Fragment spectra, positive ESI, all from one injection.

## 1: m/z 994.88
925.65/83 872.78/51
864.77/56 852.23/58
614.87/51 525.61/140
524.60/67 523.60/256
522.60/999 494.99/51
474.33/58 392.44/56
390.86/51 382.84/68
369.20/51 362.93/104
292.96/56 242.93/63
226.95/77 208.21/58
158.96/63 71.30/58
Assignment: Ion formula probably C64H116NO6+. This scan alone may not settle the call. RT 10.2 min.

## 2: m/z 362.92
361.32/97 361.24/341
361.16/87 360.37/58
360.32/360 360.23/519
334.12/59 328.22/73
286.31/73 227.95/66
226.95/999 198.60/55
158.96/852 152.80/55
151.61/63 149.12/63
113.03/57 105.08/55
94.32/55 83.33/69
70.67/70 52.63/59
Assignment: Reads as inorganic or metal-containing ion. This scan alone may not settle the call. RT 10.4 min.

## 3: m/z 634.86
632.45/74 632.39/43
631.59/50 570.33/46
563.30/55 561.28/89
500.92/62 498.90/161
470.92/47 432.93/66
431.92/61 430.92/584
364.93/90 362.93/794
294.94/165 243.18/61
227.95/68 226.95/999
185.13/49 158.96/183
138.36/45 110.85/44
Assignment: Reads as inorganic or metal-containing ion. This scan alone may not settle the call. RT 10.9 min.

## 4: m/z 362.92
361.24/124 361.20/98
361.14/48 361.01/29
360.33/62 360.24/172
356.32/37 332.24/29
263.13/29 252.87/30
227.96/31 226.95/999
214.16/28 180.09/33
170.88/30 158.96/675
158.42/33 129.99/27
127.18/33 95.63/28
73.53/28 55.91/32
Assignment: Reads as inorganic or metal-containing ion. This scan alone may not settle the call. RT 11.0 min.

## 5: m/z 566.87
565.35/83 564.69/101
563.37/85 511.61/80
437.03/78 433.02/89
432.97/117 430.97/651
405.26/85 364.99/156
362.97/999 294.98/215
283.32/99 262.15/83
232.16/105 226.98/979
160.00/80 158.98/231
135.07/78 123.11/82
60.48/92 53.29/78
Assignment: Reads as inorganic or metal-containing ion. This scan alone may not settle the call. RT 11.3 min.

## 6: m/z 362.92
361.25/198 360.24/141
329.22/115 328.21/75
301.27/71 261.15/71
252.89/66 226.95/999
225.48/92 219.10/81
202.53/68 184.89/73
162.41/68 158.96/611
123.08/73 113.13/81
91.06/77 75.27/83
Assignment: Reads as inorganic or metal-containing ion. This scan alone may not settle the call. RT 11.5 min.

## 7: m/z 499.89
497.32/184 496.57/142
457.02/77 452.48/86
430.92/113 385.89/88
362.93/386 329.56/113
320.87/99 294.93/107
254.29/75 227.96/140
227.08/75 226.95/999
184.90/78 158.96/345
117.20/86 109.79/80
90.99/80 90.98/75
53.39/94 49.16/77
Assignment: Reads as inorganic or metal-containing ion. This scan alone may not settle the call. RT 11.9 min.

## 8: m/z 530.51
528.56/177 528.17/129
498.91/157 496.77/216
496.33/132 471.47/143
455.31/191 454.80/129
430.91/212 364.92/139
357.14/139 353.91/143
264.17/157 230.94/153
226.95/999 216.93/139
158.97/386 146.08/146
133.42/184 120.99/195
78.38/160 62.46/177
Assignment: Ion formula probably C32H68NO4+. This ion alone may not settle the call. RT 11.9 min.

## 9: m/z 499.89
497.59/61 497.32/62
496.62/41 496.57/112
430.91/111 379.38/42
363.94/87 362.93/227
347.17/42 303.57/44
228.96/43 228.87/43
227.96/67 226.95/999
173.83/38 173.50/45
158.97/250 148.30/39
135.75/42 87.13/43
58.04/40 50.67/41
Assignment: Reads as inorganic or metal-containing ion. This scan alone may not settle the call. RT 12.2 min.

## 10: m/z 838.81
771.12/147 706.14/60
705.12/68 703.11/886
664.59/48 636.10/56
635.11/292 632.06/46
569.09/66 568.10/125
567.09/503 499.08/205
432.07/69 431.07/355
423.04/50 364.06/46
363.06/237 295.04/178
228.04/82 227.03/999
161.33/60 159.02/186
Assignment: Reads as salt cluster ion (C9H11N2O25Na11K+). This scan alone may not settle the call. RT 12.3 min.

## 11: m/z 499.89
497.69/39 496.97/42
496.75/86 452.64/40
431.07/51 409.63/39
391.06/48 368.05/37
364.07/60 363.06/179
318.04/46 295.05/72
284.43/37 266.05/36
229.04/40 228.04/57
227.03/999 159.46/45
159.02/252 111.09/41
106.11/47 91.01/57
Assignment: Reads as inorganic or metal-containing ion. This scan alone may not settle the call. RT 12.3 min.

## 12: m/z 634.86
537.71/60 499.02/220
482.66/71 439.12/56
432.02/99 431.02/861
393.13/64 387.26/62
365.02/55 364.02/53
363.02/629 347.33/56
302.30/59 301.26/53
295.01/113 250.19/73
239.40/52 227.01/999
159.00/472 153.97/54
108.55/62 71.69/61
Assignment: Reads as inorganic or metal-containing ion. This scan alone may not settle the call. RT 12.5 min.

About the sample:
Source: Cyanobacteria
Acquired on: maXis
Preparation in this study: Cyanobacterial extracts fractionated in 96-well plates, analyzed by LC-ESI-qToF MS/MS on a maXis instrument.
Run details: method: LC-ESI-qToF MS/MS, maXis
Project: Cyanobacteria
Repository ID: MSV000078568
